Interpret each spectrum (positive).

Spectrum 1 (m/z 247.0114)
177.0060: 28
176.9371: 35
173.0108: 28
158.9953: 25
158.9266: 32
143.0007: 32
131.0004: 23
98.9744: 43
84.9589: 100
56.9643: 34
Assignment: Reads as calcium adduct ion (CaC7H11O7+). Confidence 0.58. tR 11.0 min.

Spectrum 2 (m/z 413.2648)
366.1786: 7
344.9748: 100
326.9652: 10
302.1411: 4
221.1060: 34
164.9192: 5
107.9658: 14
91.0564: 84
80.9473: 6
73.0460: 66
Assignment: Ion formula C24H38NaO4+; adduct and structure open. This scan alone may not settle the call. Much of the strong signal is not assigned to this ion. tR 11.0 min.

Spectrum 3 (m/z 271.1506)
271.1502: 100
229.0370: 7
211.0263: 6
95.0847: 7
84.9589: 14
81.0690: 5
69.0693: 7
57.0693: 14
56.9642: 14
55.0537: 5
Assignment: Tentative composition C10H19N6O3+. The call may need more than this one scan. Confidence 0.58. tR 11.0 min.

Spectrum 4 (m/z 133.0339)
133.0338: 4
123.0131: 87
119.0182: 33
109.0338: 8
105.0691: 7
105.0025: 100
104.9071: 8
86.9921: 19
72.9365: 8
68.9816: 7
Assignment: Reads as magnesium adduct ion (MgC3H9O4+). Confidence 0.97. tR 11.0 min.

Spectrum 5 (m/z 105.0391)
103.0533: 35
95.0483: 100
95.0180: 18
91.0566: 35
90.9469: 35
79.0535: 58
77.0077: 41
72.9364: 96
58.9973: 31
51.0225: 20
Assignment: Mass differences fit C2H4 to 77.0077, C2H6O to 58.9973. tR 11.0 min.

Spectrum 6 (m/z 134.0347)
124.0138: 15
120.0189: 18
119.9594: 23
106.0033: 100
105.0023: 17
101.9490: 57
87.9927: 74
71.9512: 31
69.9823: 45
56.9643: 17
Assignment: Mass differences fit C2H4 to 106.0033, C2H6O to 87.9927. tR 11.0 min.

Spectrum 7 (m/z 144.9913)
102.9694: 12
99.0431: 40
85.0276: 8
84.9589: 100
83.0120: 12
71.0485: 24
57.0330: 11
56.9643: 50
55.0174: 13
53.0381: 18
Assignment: Fragments with one fitting formula: 83.0120 C4H3O2+. tR 11.0 min.

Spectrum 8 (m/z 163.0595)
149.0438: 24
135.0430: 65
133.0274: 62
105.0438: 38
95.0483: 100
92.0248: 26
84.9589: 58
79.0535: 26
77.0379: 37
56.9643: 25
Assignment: Tentative composition C6H11O5+. tR 11.0 min.

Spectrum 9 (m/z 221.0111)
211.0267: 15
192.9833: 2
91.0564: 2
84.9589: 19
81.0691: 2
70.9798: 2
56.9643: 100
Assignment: Reads as calcium adduct ion (CaC9H9O4+). Confidence 0.55. tR 11.0 min.

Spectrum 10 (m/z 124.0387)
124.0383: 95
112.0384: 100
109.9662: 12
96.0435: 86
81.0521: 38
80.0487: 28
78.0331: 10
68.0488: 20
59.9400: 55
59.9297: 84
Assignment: Mass differences fit CO to 96.0435, CO2 to 80.0487, CH2O2 to 78.0331. Likely formula C6H5NO2 ([M+H]+, ion C6H6NO2+). Confidence 0.72. tR 11.0 min.
Chance of each structure for C6H5NO2 [M+H]+: nicotinic acid, O=C(O)c1cccnc1, p=0.22; 5-hydroxypyridine-2-carbaldehyde, O=Cc1ccc(O)cn1, p=0.11; none of these, p=0.67

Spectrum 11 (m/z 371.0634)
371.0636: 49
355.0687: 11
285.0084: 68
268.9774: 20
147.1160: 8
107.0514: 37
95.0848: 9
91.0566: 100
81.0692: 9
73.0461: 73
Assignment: Likely siloxane background ion. Confidence 0.95. tR 11.0 min.

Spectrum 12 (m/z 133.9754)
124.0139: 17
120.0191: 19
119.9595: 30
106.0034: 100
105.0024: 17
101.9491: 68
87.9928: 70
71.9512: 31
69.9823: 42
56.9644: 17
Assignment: Mass differences fit CH4O to 101.9491. tR 11.0 min.

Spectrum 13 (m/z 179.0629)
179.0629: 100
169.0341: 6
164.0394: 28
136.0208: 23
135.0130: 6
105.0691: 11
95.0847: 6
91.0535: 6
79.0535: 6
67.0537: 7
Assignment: Likely formula C9H10N2S ([M+H]+, ion C9H11N2S+). Confidence 0.82. tR 11.0 min.
Chance of each structure for C9H10N2S [M+H]+: N,N-dimethyl-1,3-benzothiazol-2-amine, CN(C)c1nc2ccccc2s1, p=0.55; none of these, p=0.45

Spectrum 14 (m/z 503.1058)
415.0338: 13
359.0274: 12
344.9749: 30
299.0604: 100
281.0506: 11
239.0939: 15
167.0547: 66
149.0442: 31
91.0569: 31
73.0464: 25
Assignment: Fragments with one fitting formula: 167.0547 C6H7N4O2+. tR 11.1 min.

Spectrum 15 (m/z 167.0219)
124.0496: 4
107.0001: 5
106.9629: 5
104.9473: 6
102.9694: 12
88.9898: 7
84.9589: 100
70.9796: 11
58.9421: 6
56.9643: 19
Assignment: Likely inorganic or metal-containing ion. Confidence 0.80. tR 11.1 min.

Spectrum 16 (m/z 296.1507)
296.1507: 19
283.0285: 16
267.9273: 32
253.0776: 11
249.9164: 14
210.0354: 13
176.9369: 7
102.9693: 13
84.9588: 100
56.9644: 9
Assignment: Likely inorganic or metal-containing ion. Confidence 0.80. tR 11.1 min.

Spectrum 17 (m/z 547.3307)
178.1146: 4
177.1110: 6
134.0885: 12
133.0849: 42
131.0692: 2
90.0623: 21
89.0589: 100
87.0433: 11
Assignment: [M+H]+ of C24H50O13, probably dodecaethylene glycol, OCCOCCOCCOCCOCCOCCOCCOCCOCCOCCOCCOCCO. Class: Organooxygen compounds. Confidence 0.82. tR 11.1 min.
Chance of each structure for C24H50O13 [M+H]+: dodecaethylene glycol, OCCOCCOCCOCCOCCOCCOCCOCCOCCOCCOCCOCCO, p=0.82; none of these, p=0.18

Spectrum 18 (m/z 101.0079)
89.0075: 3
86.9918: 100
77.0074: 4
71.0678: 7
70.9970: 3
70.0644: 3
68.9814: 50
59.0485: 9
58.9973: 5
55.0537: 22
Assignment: Reads as magnesium adduct ion (MgC2H5O3+). Confidence 0.97. tR 11.1 min.

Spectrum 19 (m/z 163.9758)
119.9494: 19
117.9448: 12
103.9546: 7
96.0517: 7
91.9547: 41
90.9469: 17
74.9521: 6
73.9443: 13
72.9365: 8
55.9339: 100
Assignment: Likely inorganic or metal-containing ion. Confidence 0.80. tR 11.1 min.

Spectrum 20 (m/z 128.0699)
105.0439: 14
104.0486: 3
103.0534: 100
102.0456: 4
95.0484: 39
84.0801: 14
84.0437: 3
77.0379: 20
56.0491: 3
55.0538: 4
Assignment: Mass differences fit CO2 to 84.0801. Ion formula C6H10NO2+; adduct and structure open. Much of the strong signal is not assigned to this ion. tR 11.1 min.

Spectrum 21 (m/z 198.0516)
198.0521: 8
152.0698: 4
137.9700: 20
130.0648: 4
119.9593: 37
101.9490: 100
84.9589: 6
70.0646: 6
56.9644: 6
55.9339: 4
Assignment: Tentative composition C10H9NNaO2+. Another ion of the same compound would help confirm this. Much of the strong signal is not assigned to this ion. tR 11.1 min.

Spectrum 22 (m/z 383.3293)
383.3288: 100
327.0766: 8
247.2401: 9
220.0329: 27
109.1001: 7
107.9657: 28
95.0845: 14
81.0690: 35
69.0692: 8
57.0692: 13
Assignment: Likely formula C27H42O ([M+H]+, ion C27H43O+). Confidence 0.73. tR 11.1 min.
Chance of each structure for C27H42O [M+H]+: 3,5-cholestadien-7-one, CC(C)CCCC(C)C1CCC2C3C(=O)C=C4C=CCCC4(C)C3CCC12C, p=0.27; CC(C)CCCC(C)C1CCC2C3C=CC4=CC(O)C=CC4(C)C3CCC12C, p=0.11; CC(C)CCCC(C)C1CCC2C3C(C=O)=C4C=CCCC4(C)C3CCC12C, p=0.04; CC(C)CCCC(C)C1CCC2C3CC(=O)C4=CC=CCC4(C)C3CCC12C, p=0.03; none of these, p=0.55

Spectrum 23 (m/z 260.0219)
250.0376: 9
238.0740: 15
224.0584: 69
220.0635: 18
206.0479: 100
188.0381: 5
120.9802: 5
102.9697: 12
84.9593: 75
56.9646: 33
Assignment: Reads as calcium adduct ion (CaC11H10NO4+). Confidence 0.88. tR 11.1 min.

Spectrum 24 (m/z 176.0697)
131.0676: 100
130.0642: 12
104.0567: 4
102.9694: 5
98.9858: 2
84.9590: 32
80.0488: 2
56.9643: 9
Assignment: Mass differences fit CH2O2 to 130.0642. Tentative composition C10H10NO2+. Much of the strong signal is not assigned to this ion. tR 11.1 min.

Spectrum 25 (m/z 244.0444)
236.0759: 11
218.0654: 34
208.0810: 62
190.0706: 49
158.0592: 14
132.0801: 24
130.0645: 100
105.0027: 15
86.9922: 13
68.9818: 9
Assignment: No annotation. tR 11.1 min.

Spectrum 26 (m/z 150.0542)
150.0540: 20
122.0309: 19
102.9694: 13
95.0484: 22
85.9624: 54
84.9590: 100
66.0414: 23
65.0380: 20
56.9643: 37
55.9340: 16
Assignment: Tentative composition C8H8NO2+. Much of the strong signal is not assigned to this ion. tR 11.1 min.

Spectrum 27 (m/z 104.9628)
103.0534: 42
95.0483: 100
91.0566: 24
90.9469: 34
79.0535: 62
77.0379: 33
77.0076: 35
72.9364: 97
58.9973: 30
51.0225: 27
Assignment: Mass differences fit CH4O to 72.9364. tR 11.1 min.

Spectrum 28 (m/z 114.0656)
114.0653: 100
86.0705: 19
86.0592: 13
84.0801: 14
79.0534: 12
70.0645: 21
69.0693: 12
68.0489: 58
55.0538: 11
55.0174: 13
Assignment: Mass differences fit CO to 86.0705. Likely formula C4H7N3O ([M+H]+, ion C4H8N3O+). tR 11.2 min.

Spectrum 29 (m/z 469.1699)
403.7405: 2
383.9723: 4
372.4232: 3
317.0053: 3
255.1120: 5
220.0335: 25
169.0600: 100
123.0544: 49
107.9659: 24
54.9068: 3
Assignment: Fragments with one fitting formula: 169.0600 C7H9N2O3+, 123.0544 C6H7N2O+. tR 11.2 min.

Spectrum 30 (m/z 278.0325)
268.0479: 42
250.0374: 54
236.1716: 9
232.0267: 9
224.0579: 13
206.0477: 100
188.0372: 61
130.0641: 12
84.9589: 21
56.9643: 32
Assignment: Reads as calcium adduct ion (CaC11H12NO5+). Confidence 0.56. tR 11.2 min.

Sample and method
Organism or sample type: Homo sapiens
Acquired on: Orbitrap Fusion Lumos
Preparation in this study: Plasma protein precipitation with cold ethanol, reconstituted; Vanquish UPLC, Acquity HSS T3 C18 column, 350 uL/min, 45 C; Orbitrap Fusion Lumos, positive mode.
Method: C18 HSS T3, positive mode
Group: suite 2 material A
Material: plasma (NIST RM 8231 suite)
Extract: cold ethanol protein precipitation
Title: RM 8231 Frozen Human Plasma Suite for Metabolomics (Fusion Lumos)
